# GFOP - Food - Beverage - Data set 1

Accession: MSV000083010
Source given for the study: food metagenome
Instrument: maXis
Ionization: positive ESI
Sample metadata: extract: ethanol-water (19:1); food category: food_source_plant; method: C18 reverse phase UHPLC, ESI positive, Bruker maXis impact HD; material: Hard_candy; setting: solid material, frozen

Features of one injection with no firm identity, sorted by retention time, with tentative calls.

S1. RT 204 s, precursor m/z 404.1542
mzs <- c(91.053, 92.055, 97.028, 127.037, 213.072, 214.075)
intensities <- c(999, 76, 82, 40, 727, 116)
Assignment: Ion formula probably C17H26NO10+. This scan alone may not settle the call.

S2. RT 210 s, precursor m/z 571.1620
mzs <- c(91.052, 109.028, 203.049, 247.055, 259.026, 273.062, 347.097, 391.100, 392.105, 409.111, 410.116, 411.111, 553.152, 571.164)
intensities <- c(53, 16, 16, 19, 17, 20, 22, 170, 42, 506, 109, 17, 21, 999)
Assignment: Losses from the precursor: C6H10O5 to 409.111, C6H12O6 to 391.100. Main product ions: 553.152 C23H30NaO14+, 391.100 C17H20NaO9+. [M+Na]+ of C23H32O15; probably Sibiricose A1, COc1cc(C=CC(=O)OCC2OC(OC3(CO)OC(CO)C(O)C3O)C(O)C(O)C2O)cc(OC)c1O or a near isomer. Confidence 0.85.
Candidates for C23H32O15 [M+Na]+, with the chance of each: Sibiricose A6, COc1cc(C=CC(=O)OC2C(O)C(CO)OC2(CO)OC2OC(CO)C(O)C(O)C2O)cc(OC)c1O 13% | Sibiricose A1, COc1cc(C=CC(=O)OCC2OC(OC3(CO)OC(CO)C(O)C3O)C(O)C(O)C2O)cc(OC)c1O 4% | something else 83%

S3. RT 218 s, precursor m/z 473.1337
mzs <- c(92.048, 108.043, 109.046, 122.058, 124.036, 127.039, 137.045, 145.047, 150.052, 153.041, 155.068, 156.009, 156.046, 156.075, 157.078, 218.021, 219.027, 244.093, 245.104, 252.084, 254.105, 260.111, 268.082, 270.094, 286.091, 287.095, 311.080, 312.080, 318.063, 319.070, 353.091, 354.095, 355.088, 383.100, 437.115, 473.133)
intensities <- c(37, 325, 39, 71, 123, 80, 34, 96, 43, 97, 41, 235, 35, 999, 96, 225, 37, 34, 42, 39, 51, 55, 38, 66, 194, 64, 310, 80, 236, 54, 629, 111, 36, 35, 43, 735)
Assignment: Losses from the precursor: C6H10O5 to 311.080. Main product ions: 318.063 C12H16NO7S+, 312.080 C16H14N3O2S+, 153.041 C5H5N4O2+. Likely formula C18H24N4O9S ([M+H]+, ion C18H25N4O9S+). Confidence 0.98.
Candidates for C18H24N4O9S [M+H]+, with the chance of each: COc1cc(NS(=O)(=O)c2ccc(NC3OC(CO)C(O)C(O)C3O)cc2)nc(OC)n1 (in silico) 18% | something else 82%

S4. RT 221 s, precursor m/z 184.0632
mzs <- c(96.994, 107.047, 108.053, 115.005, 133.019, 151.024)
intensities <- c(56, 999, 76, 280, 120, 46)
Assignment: Reads as metal adduct ion. Confidence 0.69.

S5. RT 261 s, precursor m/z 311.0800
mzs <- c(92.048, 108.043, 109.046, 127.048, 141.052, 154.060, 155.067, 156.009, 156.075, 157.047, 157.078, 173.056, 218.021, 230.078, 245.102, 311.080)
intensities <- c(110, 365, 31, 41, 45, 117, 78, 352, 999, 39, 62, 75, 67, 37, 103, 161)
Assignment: Ion formula probably C12H15N4O4S+. This scan alone may not settle the call.

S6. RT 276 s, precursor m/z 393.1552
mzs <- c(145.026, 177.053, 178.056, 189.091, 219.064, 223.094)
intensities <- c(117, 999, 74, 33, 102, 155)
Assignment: Ion formula probably C20H25O8+. This scan alone may not settle the call.

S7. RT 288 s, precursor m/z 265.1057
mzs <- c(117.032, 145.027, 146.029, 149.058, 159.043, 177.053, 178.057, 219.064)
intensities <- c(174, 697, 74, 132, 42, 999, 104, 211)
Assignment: Losses from the precursor: C2H6O to 219.064. Ion formula probably C14H17O5+. This scan alone may not settle the call.

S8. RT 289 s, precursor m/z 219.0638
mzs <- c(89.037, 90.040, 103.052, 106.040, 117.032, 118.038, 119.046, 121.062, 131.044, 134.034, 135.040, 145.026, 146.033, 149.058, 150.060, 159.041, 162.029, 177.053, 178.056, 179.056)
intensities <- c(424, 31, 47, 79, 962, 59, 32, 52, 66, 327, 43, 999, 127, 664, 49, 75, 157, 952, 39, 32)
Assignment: Losses from the precursor: C2H2O to 177.053. By mass alone: 106.040 C5H4N3+. Ranked ion formulas (unconfirmed): C8H7N6O2+ (72% of fragment height).

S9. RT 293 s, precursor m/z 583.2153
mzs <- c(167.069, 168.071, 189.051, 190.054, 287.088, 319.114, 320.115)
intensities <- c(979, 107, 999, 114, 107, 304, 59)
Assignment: Ion formula probably C29H36NaO11+. Another ion of the same compound would help confirm this. Confidence 0.78.

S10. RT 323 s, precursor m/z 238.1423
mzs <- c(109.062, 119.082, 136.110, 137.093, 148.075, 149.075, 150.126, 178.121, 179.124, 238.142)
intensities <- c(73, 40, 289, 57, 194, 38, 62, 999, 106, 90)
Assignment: Losses from the precursor: C2H4O2 to 178.121. Ion formula probably C13H20NO3+. This scan alone may not settle the call.

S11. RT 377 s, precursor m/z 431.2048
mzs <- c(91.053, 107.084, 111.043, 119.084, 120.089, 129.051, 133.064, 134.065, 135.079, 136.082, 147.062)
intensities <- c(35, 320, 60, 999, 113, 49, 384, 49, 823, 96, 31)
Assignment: Ion formula probably C24H31O7+. This scan alone may not settle the call. Some main peaks are unassigned, so the spectrum may be mixed.

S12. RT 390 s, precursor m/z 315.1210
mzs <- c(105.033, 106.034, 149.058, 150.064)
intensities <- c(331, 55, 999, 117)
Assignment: Ion formula probably C18H19O5+. This scan alone may not settle the call.

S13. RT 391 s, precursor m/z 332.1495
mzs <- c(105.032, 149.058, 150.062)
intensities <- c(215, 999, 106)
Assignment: Ion formula probably C18H22NO5+. Another ion of the same compound would help confirm this.

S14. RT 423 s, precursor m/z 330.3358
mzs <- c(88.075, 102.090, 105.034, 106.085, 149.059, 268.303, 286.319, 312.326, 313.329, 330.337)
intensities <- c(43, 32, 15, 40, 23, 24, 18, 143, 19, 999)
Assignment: Losses from the precursor: H2O to 312.326. Ion formula probably C20H44NO2+. This scan alone may not settle the call.

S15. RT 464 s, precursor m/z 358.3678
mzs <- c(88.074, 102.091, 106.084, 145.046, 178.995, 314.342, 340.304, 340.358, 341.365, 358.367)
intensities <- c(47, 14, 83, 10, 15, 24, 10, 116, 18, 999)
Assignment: Losses from the precursor: H2O to 340.358. Ion formula probably C22H48NO2+. This scan alone may not settle the call. Confidence 0.89.
Candidates, with the chance of each: behenic-acid, CCCCCCCCCCCCCCCCCCCCCC(=O)O as [M+NH4]+ 26% | 2-[ethyl(octadecyl)amino]ethane-1,1-diol, CCCCCCCCCCCCCCCCCCN(CC)CC(O)O as [M+H]+ 3% | something else 71%

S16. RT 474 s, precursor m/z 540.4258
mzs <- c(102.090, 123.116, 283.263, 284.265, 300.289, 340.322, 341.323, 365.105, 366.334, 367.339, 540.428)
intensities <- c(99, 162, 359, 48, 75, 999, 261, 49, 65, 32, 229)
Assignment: Fragments: 340.322 C21H42NO2+, 300.289 C18H38NO2+, 283.263 C18H35O2+, 123.116 C9H15+. Likely formula C31H57NO6 ([M+H]+, ion C31H58NO6+). Confidence 0.81.
Candidates for C31H57NO6 [M+H]+, with the chance of each: CCCCCCCCCCCCCCCC(=O)OCCN1C(C)(C)CC(OC(=O)CCC(=O)O)CC1(C)C (in silico) 23% | something else 77%
